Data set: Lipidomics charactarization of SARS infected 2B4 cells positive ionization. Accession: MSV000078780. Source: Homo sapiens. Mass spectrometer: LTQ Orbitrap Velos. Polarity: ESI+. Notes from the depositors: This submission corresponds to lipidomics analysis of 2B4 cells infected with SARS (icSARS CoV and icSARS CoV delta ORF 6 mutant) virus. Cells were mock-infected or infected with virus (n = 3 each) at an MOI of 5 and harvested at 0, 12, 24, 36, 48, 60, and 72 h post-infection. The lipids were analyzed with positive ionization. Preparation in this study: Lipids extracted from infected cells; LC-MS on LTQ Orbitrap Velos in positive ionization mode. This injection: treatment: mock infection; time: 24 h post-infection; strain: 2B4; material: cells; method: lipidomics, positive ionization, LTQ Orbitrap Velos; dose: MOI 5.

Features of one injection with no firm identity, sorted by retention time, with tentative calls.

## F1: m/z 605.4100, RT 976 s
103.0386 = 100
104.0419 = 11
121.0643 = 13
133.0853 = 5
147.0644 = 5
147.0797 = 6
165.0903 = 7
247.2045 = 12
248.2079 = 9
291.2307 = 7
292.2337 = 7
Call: Low-mass fragments fit 133.0853 C6H13O3+, 121.0643 C8H9O+, 103.0386 C4H7O3+.

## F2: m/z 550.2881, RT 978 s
120.9656 = 66
145.9970 = 6 "C2H6NNaO3P+"
164.0075 = 76 "C2H8NNaO4P+"
195.0020 = 5 "C3H9NaO6P+"
387.2873 = 100
409.2691 = 67 "C25H38NaO3+"
507.2462 = 56 "C25H41NaO7P+"
Call: Probably LPE 22:5, C27H46NO7P, as [M+Na]+.

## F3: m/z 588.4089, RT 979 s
291.1895 = 10
335.2057 = 5 "C16H31O7+"
359.1939 = 27 "C17H29NO7+•"
445.2125 = 4
485.3458 = 100 "C27H49O7+"
571.3461 = 14
Call: Ion formula probably C31H58NO9+. This scan alone may not settle the call.

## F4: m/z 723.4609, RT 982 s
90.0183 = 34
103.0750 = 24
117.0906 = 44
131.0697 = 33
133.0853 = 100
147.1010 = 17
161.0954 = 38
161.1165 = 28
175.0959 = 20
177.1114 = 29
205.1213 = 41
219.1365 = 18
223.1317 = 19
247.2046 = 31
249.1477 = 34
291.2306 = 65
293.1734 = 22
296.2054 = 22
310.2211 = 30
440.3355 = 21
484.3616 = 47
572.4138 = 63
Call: Candidate ion formulas, none certain: C35H67N2O13+ 0.24. Low-mass fragments fit 161.1165 C8H17O3+, 147.1010 C7H15O3+, 133.0853 C6H13O3+, 131.0697 C6H11O3+, 117.0906 C6H13O2+, 103.0750 C5H11O2+. Possible markers: 133.0853 (polyethylene glycol unit).

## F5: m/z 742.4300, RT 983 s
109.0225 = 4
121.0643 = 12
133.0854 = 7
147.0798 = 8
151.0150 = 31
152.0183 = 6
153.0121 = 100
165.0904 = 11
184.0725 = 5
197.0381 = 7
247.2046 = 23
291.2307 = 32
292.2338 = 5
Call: Low-mass fragments fit 133.0854 C6H13O3+, 121.0643 C8H9O+.

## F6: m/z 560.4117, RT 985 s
103.0387 = 100 "C4H7O3+"
121.0644 = 33 "C8H9O+"
133.0854 = 55
147.0647 = 7 "C6H11O4+"
147.0798 = 10 "C10H11O+"
165.0905 = 41 "C10H13O2+"
177.1114 = 13
209.1164 = 17 "C12H17O3+"
247.2048 = 15 "C17H27O+"
261.2205 = 21 "C18H29O+"
291.2308 = 21 "C19H31O2+"
305.2463 = 36 "C20H33O2+"
403.2303 = 8 "C20H35O8+"
Call: Ion formula probably C30H58NO8+.
Possible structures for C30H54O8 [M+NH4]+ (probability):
- CCCCCCCCCCc1ccc(OCCOCCOCCOCCOCCOCCOCCO)cc1 (in silico) 7%
- CCCCCCCC(C)(C)c1ccc(OCCOCCOCCOCCOCCOCCOCCO)cc1 (in silico) 3%
- something else 90%

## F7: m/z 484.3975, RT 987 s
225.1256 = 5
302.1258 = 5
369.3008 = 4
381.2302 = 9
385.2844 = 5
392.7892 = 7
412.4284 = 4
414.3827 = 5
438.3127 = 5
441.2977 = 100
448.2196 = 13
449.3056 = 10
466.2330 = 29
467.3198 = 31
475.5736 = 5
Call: Ion formula probably C28H54NO5+. This scan alone may not settle the call. Much of the strong signal is not assigned to this ion.

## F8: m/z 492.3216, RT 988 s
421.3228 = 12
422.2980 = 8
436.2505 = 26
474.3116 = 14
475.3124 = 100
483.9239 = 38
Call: Ion formula probably C28H47NO4P+. Another ion of the same compound would help confirm this. Much of the strong signal is not assigned to this ion.

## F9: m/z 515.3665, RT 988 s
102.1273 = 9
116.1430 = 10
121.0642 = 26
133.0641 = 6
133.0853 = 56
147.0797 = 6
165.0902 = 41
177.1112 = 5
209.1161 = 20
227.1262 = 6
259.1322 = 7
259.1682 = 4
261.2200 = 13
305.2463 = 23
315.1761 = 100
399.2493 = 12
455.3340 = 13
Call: Low-mass fragments fit 133.0853 C6H13O3+, 121.0642 C8H9O+, 116.1430 C7H18N+, 102.1273 C6H16N+. Possible markers: 133.0853 (polyethylene glycol unit).

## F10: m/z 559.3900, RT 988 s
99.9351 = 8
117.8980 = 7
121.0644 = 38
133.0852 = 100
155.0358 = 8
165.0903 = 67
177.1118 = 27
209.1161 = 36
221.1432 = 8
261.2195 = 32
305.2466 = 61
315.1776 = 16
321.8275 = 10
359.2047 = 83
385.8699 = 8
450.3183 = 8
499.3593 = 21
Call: Candidate ion formulas, none certain: C29H55N2O8+ 0.09. Low-mass fragments fit 133.0852 C6H13O3+, 121.0644 C8H9O+. Possible markers: 133.0852 (polyethylene glycol unit).

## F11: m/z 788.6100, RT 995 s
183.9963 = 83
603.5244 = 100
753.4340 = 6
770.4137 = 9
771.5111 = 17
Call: Ion formula probably C44H87NO8P+. This scan alone may not settle the call.

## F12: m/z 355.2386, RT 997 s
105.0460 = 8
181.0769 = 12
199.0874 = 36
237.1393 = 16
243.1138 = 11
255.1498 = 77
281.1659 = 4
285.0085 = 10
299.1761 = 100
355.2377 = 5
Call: Reads as calcium adduct ion (CaC18H37NO3+).

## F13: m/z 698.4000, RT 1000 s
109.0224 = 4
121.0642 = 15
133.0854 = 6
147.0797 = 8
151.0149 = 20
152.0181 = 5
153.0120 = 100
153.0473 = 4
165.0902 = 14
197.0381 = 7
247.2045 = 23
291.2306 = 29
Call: Low-mass fragments fit 133.0854 C6H13O3+, 121.0642 C8H9O+.

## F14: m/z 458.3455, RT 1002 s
121.0642 = 74 "C8H9O+"
133.0852 = 100
135.0799 = 4 "C9H11O+"
147.0798 = 9 "C10H11O+"
149.0946 = 5 "C10H13O+"
165.0902 = 96 "C10H13O2+"
177.1113 = 14
199.1320 = 15 "C11H19O3+"
209.1162 = 36 "C12H17O3+"
227.1269 = 11 "C12H19O4+"
247.2041 = 29 "C17H27O+"
270.2775 = 6 "C17H36NO+"
271.1527 = 8 "C14H23O5+"
291.2304 = 42
315.1784 = 81 "C16H27O6+"
316.3192 = 6 "C19H42NO2+"
441.3140 = 4
Call: [M+NH4]+ of C25H44O6; a weak lead is CCCCCCC(C)(C)c1ccc(OCCOCCOCCOCCOCCO)cc1 or something close to it. Class: Benzene and substituted derivatives.
Possible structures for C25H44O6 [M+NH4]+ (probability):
- CCCCCCC(C)(C)c1ccc(OCCOCCOCCOCCOCCO)cc1 32%
- CCCCCCCCCc1ccc(OCCOCCOCCOCCOCCO)cc1 11%
- CCCCCC(C)(CC)c1ccc(OCCOCCOCCOCCOCCO)cc1 4%
- CCC(C)CCC(CC)c1ccc(OCCOCCOCCOCCOCCO)cc1 4%
- something else 49%

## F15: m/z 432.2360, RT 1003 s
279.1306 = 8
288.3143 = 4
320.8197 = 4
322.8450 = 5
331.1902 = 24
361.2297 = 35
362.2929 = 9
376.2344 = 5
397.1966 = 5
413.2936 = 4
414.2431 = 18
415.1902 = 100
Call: Ion formula probably C24H34NO6+. This scan alone may not settle the call. Much of the strong signal is not assigned to this ion.

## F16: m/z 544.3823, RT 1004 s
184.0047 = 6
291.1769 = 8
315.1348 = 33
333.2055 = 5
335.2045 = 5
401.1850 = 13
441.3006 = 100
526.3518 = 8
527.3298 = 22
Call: Ion formula probably C29H54NO8+. This scan alone may not settle the call.

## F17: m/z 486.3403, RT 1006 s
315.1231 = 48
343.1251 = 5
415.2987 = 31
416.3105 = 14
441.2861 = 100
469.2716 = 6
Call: Ion formula probably C26H48NO7+. This scan alone may not settle the call.

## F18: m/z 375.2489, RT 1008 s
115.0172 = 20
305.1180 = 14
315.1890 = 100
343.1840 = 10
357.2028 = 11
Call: Ion formula probably C21H36NaO4+. Another ion of the same compound would help confirm this. Much of the strong signal is not assigned to this ion.

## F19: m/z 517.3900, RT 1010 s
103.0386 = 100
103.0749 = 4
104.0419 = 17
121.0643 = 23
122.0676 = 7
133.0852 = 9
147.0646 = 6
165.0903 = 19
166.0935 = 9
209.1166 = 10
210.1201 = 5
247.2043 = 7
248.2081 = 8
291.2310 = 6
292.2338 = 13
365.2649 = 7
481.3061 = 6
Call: Low-mass fragments fit 121.0643 C8H9O+, 103.0386 C4H7O3+.

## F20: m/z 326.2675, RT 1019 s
95.0488 = 8 "C6H7O+"
121.0643 = 46 "C8H9O+"
135.0787 = 4
165.0905 = 20 "C10H13O2+"
183.1007 = 100 "C10H15O3+"
233.0345 = 9
270.1724 = 7
308.2083 = 6
Call: Ion formula probably C19H36NO3+.
Possible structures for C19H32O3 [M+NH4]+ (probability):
- 2-[2-(4-nonylphenoxy)ethoxy]ethanol, CCCCCCCCCc1ccc(OCCOCCO)cc1 28%
- something else 72%

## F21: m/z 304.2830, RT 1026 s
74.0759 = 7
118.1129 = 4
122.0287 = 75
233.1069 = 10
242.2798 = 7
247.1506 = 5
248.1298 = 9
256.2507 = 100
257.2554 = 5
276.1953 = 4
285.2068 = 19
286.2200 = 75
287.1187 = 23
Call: Composition C17H38NO3+; not identified further. This scan alone may not settle the call. Much of the strong signal is not assigned to this ion.

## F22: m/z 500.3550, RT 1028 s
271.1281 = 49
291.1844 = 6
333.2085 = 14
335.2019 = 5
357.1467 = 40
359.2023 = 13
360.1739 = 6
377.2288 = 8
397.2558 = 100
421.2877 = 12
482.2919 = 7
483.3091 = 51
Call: Composition C27H50NO7+; not identified further. This scan alone may not settle the call. Much of the strong signal is not assigned to this ion.
